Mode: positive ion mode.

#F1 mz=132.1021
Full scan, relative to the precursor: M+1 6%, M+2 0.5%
very strong (above 50% of base peak): [86.0965 [C5H12N+ loss of CH2O2]]
medium (5-20%): [69.0700 [C5H9+ loss of CH5NO2]]
weak (below 5%): [60.0916, 64.4556, 81.4092, 83.4491]
Result: C6H14NO2+; most likely C6H13NO2 as [M+H]+. No structure assigned. Likely class: Carboxylic acids and derivatives. Estimated probability 0.77. tR 8.6 min. Collision energy 57.
Candidates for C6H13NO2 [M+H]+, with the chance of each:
  34% Leucine, CC(C)CC(N)C(=O)O
  9% Isoleucine, CCC(C)C(N)C(=O)O
  57% none of these

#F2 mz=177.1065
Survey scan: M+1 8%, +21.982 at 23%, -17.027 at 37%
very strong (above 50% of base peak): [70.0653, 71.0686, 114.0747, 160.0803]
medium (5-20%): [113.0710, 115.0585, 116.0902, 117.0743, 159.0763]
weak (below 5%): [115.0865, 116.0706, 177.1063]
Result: The ion is C6H14N3O3+. What was isolated is the M+1 isotope of that ion. tR 8.8 min. Collision energy 57.

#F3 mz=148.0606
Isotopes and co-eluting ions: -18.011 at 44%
very strong (above 50% of base peak): [84.0445 [C4H6NO+ loss of CH2O2 + H2O]]
strong (20-50%): [74.0784]
medium (5-20%): [56.0498 [C3H6N+ loss of C2H4O4], 102.0550 [C4H8NO2+ loss of CH2O2], 120.1036]
Result: C5H10NO4+; most likely C5H9NO4 as [M+H]+. No structure assigned. Likely class: Carboxylic acids and derivatives. Estimated probability 0.89. tR 8.7 min. Collision energy 57.
Candidates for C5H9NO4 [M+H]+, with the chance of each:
  48% glutamic acid, NC(CCC(=O)O)C(=O)O
  4% 4-Hydroxyglutamate semialdehyde, NC(CC(O)C=O)C(=O)O
  48% none of these

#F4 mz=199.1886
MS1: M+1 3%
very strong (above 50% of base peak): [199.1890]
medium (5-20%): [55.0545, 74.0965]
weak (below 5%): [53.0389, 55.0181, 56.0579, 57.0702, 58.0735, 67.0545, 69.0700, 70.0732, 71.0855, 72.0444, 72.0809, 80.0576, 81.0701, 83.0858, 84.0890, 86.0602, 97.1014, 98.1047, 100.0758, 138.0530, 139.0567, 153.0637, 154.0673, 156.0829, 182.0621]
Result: [M+H]+ of C12H23NO; best candidate, uncertain: Azacyclotridecan-2-one, O=C1CCCCCCCCCCCN1. What was isolated is the M+1 isotope of that ion. Estimated probability 0.58. tR 8.8 min. Collision energy 57.

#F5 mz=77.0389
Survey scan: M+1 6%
very strong (above 50% of base peak): [51.0233 [C4H3+ loss of C2H2]]
strong (20-50%): [50.0154 [C4H2+•], 53.0389, 77.0387 [C6H5+ (precursor)]]
weak (below 5%): [53.0026]
Result: The ion is C6H5+. Possibly formed in the source. Estimated probability 0.91. tR 8.7 min. Collision energy 57.

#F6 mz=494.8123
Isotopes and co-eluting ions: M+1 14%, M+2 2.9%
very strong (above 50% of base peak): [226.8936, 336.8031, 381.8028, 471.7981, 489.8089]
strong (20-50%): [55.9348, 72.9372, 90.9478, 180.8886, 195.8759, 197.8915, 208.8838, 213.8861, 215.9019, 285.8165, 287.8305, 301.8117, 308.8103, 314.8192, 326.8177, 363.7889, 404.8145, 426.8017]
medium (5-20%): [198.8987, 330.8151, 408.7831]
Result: Reads as inorganic or metal-containing ion. Estimated probability 0.80. tR 8.7 min. Collision energy 57.

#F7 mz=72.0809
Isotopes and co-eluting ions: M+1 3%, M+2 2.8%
very strong (above 50% of base peak): [55.0545 [C4H7+ loss of NH3], 72.0809 [C4H10N+ (precursor)]]
strong (20-50%): [57.0576]
medium (5-20%): [56.0498 [C3H6N+ loss of CH4]]
weak (below 5%): [53.0388]
Result: C4H10N+; most likely C4H9N as [M+H]+. No structure assigned. Estimated probability 0.92. tR 8.6 min. Collision energy 57.
Candidates, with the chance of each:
  42% Pyrrolidine, C1CCNC1 as [M+H]+
  5% 1-amino-2-methylpropan-2-ol, CC(C)(O)CN as [M+H-H2O]+
  53% none of these

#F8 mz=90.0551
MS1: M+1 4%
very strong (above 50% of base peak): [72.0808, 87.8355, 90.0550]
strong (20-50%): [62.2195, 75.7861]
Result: The ion is C3H8NO2+. A better scan would help confirm this. Much of the strong signal is not assigned to this ion. tR 8.6 min. Collision energy 57.

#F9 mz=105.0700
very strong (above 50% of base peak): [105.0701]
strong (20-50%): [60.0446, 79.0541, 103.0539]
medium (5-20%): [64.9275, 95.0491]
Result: The ion is C8H9+. The spectrum may be mixed. tR 8.6 min. Collision energy 57.

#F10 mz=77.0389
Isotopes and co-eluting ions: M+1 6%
very strong (above 50% of base peak): [51.0233 [C4H3+ loss of C2H2]]
strong (20-50%): [50.0154 [C4H2+•], 53.0389, 77.0387 [C6H5+ (precursor)]]
weak (below 5%): [53.0025]
Result: The ion is C6H5+. Possibly formed in the source. Estimated probability 0.91. tR 8.6 min. Collision energy 57.

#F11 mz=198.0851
very strong (above 50% of base peak): [55.0545 [C4H7+], 198.0854 [C6H13N3NaO3+ (precursor)]]
strong (20-50%): [57.0702 [C4H9+], 69.0700 [C5H9+], 83.0857, 138.0530 [C5H9NNaO2+ loss of CH4N2O], 153.0637 [C5H10N2NaO2+ loss of CH3NO], 181.0589 [C6H10N2NaO3+ loss of NH3]]
medium (5-20%): [55.0181 [C3H3O+], 67.0544 [C5H7+], 71.0857 [C5H11+], 79.0544, 81.0700, 86.0607 [C4H8NO+], 95.0856, 97.0650, 97.1014, 100.0759 [C5H10NO+ loss of CH3N2NaO2], 107.0856, 155.0795 [C5H12N2NaO2+ loss of HNCO]]
weak (below 5%): [70.0653 [C4H8N+], 91.0545, 93.0701, 96.0806 [C6H10N+], 111.0800]
Result: Likely Citrulline, NC(=O)NCCCC(N)C(=O)O (C6H13N3O3, [M+Na]+). Likely class: Carboxylic acids and derivatives. Estimated probability 0.86. The spectrum may be mixed. tR 8.8 min. Collision energy 57.
Candidates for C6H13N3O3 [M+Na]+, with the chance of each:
  86% Citrulline, NC(=O)NCCCC(N)C(=O)O
  14% none of these

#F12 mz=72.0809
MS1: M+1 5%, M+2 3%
very strong (above 50% of base peak): [55.0545 [C4H7+ loss of NH3], 72.0809 [C4H10N+ (precursor)]]
strong (20-50%): [57.0576]
medium (5-20%): [53.0389, 56.0499 [C3H6N+ loss of CH4]]
Result: C4H10N+; most likely C4H9N as [M+H]+. No structure assigned. Estimated probability 0.92. tR 8.7 min. Collision energy 57.
Candidates, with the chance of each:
  42% Pyrrolidine, C1CCNC1 as [M+H]+
  5% 1-amino-2-methylpropan-2-ol, CC(C)(O)CN as [M+H-H2O]+
  53% none of these

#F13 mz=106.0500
very strong (above 50% of base peak): [60.0446 [C2H6NO+ loss of CH2O2]]
strong (20-50%): [64.9276]
medium (5-20%): [70.0653, 88.0396 [C3H6NO2+ loss of H2O], 88.0759]
weak (below 5%): [81.9536]
Result: Likely SERINE, NC(CO)C(=O)O (C3H7NO3, [M+H]+). Likely class: Carboxylic acids and derivatives. A better scan would help confirm this. Estimated probability 0.79. tR 8.6 min. Collision energy 57.
Candidates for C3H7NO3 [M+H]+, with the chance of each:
  79% SERINE, NC(CO)C(=O)O
  21% none of these

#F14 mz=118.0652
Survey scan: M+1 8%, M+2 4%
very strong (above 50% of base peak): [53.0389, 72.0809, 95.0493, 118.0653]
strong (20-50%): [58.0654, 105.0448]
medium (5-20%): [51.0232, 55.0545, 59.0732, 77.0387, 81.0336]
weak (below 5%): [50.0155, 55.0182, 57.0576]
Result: The ion is C8H8N+. tR 8.8 min. Collision energy 57.

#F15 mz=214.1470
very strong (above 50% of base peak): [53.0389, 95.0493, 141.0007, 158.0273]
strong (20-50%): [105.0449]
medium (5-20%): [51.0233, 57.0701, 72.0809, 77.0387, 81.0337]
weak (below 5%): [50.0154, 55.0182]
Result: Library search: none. No formula scored well. The spectrum may be mixed. tR 8.6 min. Collision energy 57.

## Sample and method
Source given for the study: Eggerthella lenta
MS platform: Thermo Q Exactive HF hybrid Orbitrap
This injection: material: Bacterial culture supernatant; time point: TP4; arg group: R; sample: R_c_TP4i_1; chromatography: HILIC; ACQUITY UPLC BEH Amide (150 x 2.1mm,1.7um); strain: c
Dataset: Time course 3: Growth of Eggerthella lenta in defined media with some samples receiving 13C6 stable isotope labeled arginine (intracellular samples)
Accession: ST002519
